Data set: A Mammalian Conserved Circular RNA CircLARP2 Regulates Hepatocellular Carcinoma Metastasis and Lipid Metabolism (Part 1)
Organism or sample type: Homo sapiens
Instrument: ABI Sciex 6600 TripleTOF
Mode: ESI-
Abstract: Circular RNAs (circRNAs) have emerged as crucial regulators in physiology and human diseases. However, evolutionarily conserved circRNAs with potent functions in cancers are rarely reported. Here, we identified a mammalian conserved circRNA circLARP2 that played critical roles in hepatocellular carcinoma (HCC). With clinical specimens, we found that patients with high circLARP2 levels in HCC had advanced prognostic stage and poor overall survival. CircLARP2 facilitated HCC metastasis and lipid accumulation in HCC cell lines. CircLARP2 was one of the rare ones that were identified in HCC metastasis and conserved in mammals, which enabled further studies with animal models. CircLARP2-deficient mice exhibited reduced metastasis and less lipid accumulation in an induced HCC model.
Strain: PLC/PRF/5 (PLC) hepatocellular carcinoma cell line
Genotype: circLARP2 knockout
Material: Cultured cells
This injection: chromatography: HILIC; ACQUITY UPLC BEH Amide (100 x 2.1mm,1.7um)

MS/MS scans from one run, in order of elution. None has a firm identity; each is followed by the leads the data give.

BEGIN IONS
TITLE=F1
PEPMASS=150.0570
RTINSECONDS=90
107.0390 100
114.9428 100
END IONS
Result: Likely formula C8H9NO2 ([M-H]-, ion C8H8NO2-). A better scan would help confirm this. Confidence 0.81.

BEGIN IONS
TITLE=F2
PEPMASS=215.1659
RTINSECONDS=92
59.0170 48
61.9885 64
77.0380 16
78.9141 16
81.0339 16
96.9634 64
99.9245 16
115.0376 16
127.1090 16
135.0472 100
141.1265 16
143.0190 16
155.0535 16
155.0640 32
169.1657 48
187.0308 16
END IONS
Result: Best ion formula, uncertain: C12H23O3-. Much of the strong signal is not assigned to this ion.

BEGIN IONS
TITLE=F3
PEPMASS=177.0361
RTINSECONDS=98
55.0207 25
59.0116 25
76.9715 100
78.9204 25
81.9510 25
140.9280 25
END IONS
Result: Likely inorganic or metal-containing ion. Confidence 0.65. The spectrum may be mixed.

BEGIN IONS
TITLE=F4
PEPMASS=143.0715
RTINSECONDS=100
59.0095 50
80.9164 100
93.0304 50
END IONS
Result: Best ion formula, uncertain: C7H11O3-. Much of the strong signal is not assigned to this ion. The spectrum may be mixed.

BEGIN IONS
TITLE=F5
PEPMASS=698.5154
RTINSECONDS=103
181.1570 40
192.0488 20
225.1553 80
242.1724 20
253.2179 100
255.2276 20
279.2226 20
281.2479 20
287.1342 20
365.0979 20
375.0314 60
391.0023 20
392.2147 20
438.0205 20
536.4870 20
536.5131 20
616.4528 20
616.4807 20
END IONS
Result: A weak lead: PE O-34:3, C39H74NO7P, [M-H]-.

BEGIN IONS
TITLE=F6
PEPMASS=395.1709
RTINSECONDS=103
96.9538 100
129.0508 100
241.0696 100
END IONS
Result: Best ion formula, uncertain: C20H27O8-. Much of the strong signal is not assigned to this ion. The spectrum may be mixed.

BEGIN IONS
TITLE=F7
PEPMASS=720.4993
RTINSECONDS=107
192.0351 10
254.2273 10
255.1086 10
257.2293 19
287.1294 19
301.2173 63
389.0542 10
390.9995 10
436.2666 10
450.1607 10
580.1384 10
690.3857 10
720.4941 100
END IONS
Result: Best ion formula, uncertain: C41H71NO7P-. Confidence 0.81.
Peaks: 257.2293: C19H29- | 287.1294: C17H19O4- | 301.2173: C20H29O2- | 720.4941: C41H71NO7P- (precursor)

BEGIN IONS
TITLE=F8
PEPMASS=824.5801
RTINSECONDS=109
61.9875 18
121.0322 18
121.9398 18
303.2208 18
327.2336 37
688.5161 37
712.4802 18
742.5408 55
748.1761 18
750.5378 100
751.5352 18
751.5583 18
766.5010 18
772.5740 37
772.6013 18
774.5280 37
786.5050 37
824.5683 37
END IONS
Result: Best ion formula, uncertain: C46H83NO9P-. Another ion of the same compound would help confirm this. The spectrum may be mixed.

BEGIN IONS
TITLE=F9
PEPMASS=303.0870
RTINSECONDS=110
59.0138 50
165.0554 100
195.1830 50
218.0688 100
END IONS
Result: Best ion formula, uncertain: C16H15O6-. Confidence 0.74. The spectrum may be mixed.
Peaks: 59.0138: C2H3O2- | 165.0554: C9H9O3- (C7H6O3 lost)

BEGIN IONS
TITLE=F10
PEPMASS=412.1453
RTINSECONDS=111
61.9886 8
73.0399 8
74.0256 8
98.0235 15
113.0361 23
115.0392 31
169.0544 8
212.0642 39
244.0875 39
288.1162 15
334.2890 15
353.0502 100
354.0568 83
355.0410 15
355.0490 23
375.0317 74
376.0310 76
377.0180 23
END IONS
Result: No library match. No confident formula. Fragments with one fitting formula: 74.0256 C2H4NO2-, 73.0399 C2H5N2O-. The spectrum may be mixed.

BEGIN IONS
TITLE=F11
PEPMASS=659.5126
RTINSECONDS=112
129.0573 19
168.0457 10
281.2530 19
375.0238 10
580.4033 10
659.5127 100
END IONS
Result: A weak lead: SM 31:1;O2, C36H73N2O6P, [M-H]-.

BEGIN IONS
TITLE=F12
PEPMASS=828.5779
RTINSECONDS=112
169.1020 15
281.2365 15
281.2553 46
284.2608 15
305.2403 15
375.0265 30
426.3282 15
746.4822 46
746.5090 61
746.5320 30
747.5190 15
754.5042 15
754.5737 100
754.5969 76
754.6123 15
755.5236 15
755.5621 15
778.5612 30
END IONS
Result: Likely the lipid PE 38:3 (C43H80NO8P, [M+CH3COO]-). Confidence 0.77.
Peaks: 169.1020: C13H13- | 284.2608: C17H34NO2- | 746.5090: C43H73NO7P- (C2H10O3 lost) | 746.5320: C40H77NO9P- (C5H6O lost) | 747.5190: C40H76O10P- (C5H7N lost) | 754.5042: C41H73NO9P- (C4H10O lost) | 754.5737: C43H81NO7P- (C2H2O3 lost) | 755.5236: C42H76O9P- (C3H7NO lost) | 778.5612: C41H81NO10P- (C4H2 lost)

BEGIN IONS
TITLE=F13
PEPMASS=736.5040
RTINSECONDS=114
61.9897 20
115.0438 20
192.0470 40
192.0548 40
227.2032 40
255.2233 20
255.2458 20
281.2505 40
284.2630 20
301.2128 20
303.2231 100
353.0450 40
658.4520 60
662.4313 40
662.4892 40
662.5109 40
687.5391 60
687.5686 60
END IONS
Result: Best ion formula, uncertain: C39H76ClNO7P-. Another ion of the same compound would help confirm this. Confidence 0.51.
Peaks: 227.2032: C14H27O2- | 281.2505: C18H33O2- | 662.4313: C35H66ClNO6P- (C4H10O lost) | 687.5391: C39H76O7P- (ClN lost)

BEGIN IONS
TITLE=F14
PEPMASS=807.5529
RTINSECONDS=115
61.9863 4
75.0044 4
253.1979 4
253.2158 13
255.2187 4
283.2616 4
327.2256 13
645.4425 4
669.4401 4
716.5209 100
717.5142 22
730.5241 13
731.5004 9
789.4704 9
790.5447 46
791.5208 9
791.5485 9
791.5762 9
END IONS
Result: Best ion formula, uncertain: C42H81NO11P-. The selected precursor is its M+1 isotope peak. Confidence 0.57.

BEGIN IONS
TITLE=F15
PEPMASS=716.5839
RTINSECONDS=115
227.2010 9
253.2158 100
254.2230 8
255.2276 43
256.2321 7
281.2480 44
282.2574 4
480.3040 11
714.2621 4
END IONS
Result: Best ion formula, uncertain: C44H78NO6-. Confidence 0.57.
Peaks: 227.2010: C14H27O2- | 253.2158: C16H29O2- | 281.2480: C18H33O2-

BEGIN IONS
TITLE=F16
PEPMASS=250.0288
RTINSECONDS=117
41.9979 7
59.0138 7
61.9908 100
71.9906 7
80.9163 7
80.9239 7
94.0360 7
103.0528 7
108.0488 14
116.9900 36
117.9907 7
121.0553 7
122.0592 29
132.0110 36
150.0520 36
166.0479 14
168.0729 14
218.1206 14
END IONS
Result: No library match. No confident formula. Fragments with one fitting formula: 59.0138 C2H3O2-.

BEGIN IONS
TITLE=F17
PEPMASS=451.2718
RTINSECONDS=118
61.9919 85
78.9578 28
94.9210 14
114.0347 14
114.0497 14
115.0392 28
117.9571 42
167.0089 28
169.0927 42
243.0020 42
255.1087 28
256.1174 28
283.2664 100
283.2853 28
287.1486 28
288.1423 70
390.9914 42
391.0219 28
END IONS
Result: Best ion formula, uncertain: C25H39O7-. This spectrum alone may not be enough to confirm it. Much of the strong signal is not assigned to this ion.

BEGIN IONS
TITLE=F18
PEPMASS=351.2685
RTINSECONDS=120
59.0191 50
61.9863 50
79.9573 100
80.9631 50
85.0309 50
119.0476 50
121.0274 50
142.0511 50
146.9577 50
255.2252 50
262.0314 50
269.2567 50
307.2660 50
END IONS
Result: Best ion formula, uncertain: C20H35N2O3-. Possibly formed in the source. Much of the strong signal is not assigned to this ion.

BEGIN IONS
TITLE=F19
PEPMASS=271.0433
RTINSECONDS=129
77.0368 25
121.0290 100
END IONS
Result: Best ion formula, uncertain: C10H8N4NaO4-. Another ion of the same compound would help confirm this. Confidence 0.64.
Peaks: 121.0290: C7H5O2- (C3H3N4NaO2 lost)

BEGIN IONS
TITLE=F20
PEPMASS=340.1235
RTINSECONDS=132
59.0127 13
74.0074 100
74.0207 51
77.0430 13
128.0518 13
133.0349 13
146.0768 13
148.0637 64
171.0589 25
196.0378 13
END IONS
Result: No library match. No confident formula. Fragments with one fitting formula: 59.0127 C2H3O2-. The spectrum may be mixed.

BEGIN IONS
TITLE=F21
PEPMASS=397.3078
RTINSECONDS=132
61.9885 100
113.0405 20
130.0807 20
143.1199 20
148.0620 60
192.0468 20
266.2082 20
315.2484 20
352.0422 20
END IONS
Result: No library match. Tentative formulas, best first: C22H41N2O4- (score 0.61, explains 64%). Under C22H41N2O4-: assigned ions: 148.0620 C5H10NO4-, 143.1199 C7H15N2O-, 113.0405 C9H5-. The spectrum may be mixed.

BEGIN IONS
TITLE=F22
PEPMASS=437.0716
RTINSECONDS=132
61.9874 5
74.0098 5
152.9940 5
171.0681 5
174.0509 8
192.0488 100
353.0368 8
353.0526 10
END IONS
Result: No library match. Tentative formulas, best first: C13H18N4O11P- (score 0.30, explains 87%). The spectrum may be mixed.

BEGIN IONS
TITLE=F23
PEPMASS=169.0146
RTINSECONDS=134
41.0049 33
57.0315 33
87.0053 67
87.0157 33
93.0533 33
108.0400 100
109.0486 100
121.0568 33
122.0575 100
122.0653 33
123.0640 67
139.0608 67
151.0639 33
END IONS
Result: Best ion formula, uncertain: C7H5O5-. Much of the strong signal is not assigned to this ion. The spectrum may be mixed.

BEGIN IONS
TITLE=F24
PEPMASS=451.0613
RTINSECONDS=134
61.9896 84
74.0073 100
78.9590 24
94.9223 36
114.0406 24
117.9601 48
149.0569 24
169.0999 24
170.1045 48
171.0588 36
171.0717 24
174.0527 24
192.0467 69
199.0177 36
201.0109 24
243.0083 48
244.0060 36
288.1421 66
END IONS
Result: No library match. Tentative formulas, best first: C22H15N2O7S- (score 0.10, explains 81%).

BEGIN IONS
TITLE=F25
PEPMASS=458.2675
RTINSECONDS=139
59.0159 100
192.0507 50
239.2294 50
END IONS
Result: Best ion formula, uncertain: C21H42NNaO6P-. Another ion of the same compound would help confirm this. Much of the strong signal is not assigned to this ion.
